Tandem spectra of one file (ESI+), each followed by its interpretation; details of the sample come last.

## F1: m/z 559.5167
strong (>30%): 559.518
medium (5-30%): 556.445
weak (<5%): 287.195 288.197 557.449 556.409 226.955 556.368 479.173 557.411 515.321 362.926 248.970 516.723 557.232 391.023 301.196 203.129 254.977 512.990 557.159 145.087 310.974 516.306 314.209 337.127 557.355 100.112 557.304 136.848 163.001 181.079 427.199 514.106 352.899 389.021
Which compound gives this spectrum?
Ion formula probably C34H68N2NaO2+. This ion alone may not settle the call. Retention time: 10.3 min.

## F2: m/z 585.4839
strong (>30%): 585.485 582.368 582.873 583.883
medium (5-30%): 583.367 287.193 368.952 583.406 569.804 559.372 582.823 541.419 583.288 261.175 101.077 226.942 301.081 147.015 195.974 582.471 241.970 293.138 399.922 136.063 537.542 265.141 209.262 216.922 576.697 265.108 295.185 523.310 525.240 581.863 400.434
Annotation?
Ion formula C36H66NaO4+; adduct and structure open. A better scan would help confirm this. Some main peaks are unassigned, so the spectrum may be mixed. Retention time: 10.1 min.

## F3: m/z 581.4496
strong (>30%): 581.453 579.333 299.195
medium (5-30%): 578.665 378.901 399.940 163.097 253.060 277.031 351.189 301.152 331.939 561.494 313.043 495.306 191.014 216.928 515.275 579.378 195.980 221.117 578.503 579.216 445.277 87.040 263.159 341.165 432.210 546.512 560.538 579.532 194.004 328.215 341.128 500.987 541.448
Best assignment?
Ion formula probably C36H62NaO4+. A better scan would help confirm this. Some main peaks are unassigned, so the spectrum may be mixed. Retention time: 10.0 min.

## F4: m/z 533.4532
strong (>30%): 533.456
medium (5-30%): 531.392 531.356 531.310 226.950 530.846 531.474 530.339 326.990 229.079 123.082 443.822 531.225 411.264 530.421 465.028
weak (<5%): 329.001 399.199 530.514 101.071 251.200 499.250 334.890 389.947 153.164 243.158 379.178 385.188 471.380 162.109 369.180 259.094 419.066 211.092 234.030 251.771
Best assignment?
Ion formula probably C32H62NaO4+. This ion alone may not settle the call. Retention time: 10.0 min.

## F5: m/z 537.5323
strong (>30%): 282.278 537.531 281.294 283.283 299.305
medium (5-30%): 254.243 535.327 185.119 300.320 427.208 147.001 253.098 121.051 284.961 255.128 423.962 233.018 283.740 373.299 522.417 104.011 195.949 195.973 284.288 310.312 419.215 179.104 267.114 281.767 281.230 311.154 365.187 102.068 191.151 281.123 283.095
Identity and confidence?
C34H69N2O2+; most likely C34H68N2O2 as [M+H]+. No structure assigned. A better scan would help confirm this. Retention time: 10.3 min.
Peaks:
  281.294: C18H37N2+
  282.278: C18H36NO+
  299.305: C18H39N2O+
  310.312: C20H40NO+
  537.531: C34H69N2O2+ precursor
Structure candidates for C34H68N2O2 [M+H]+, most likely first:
  N-[2-(hexadecanoylamino)ethyl]hexadecanamide, CCCCCCCCCCCCCCCC(=O)NCCNC(=O)CCCCCCCCCCCCCCC: 0.18
  2-hexyl-N-[2-(2-hexyldecanoylamino)ethyl]decanamide, CCCCCCCCC(CCCCCC)C(=O)NCCNC(=O)C(CCCCCC)CCCCCCCC: 0.04
  not listed: 0.78

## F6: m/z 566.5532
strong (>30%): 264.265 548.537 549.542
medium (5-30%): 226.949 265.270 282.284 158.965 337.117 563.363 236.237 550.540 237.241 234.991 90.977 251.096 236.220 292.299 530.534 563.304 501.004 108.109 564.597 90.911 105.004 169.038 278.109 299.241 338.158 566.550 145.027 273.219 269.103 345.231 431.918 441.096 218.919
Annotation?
Ion formula C36H72NO3+; adduct and structure open. Some main peaks are unassigned, so the spectrum may be mixed. Retention time: 10.5 min.

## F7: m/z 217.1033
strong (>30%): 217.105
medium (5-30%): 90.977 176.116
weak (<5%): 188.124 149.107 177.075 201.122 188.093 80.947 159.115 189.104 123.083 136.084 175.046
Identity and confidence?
Reads as inorganic or metal-containing ion. A better scan would help confirm this. Retention time: 10.4 min.

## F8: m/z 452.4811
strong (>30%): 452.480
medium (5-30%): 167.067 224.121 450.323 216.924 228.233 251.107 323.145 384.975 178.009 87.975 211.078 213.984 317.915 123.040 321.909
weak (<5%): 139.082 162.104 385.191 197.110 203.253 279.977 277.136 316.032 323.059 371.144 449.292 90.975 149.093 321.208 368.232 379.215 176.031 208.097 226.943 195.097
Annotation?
Ion formula probably C30H62NO+. A better scan would help confirm this. Retention time: 10.5 min.

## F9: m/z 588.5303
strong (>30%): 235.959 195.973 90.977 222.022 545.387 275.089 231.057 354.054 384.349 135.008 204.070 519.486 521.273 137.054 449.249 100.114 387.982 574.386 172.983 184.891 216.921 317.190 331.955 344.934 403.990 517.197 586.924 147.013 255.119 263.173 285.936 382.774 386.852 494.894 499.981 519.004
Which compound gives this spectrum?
Ion formula probably C38H70NO3+. A better scan would help confirm this. Retention time: 10.5 min.

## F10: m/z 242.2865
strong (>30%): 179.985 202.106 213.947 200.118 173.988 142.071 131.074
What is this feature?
Ion formula probably C16H36N+. A better scan would help confirm this. Retention time: 10.1 min.

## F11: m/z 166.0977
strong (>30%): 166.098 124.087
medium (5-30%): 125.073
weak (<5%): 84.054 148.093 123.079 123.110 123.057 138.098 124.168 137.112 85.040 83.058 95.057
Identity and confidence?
Ion formula probably C8H12N3O+. A better scan would help confirm this. Retention time: 10.3 min.
Peaks:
  124.087: C6H10N3+ (loss of C2H2O)
  166.098: C8H12N3O+ precursor
Structure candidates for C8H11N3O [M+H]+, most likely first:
  CC(=O)Nc1cnc(C)nc1C (in silico): 0.04
  N-(2,5-dimethylpyrimidin-4-yl)acetamide, CC(=O)Nc1nc(C)ncc1C (in silico): 0.04
  N-(4,6-dimethylpyrimidin-2-yl)acetamide, CC(=O)Nc1nc(C)cc(C)n1: 0.03
  1-(4,6-dimethyl-1,3,5-triazin-2-yl)propan-2-one, CC(=O)Cc1nc(C)nc(C)n1: 0.03
  not listed: 0.86

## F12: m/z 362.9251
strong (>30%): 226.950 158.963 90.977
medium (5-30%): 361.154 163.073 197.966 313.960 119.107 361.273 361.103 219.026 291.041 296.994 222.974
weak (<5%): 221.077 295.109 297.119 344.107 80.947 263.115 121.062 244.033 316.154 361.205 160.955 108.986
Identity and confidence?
Reads as inorganic or metal-containing ion. Retention time: 10.4 min.

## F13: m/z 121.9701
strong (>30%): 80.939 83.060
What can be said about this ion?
Reads as inorganic or metal-containing ion. A better scan would help confirm this. Retention time: 10.1 min.

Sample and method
Organism or sample type: Homo sapiens
Mass spectrometer: impact
Method: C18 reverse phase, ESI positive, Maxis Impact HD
Clinical group: healthy
Extract: ethanol-water (9:1)
Time: day 24
Material: feces
Data set: Malawi Legume Study
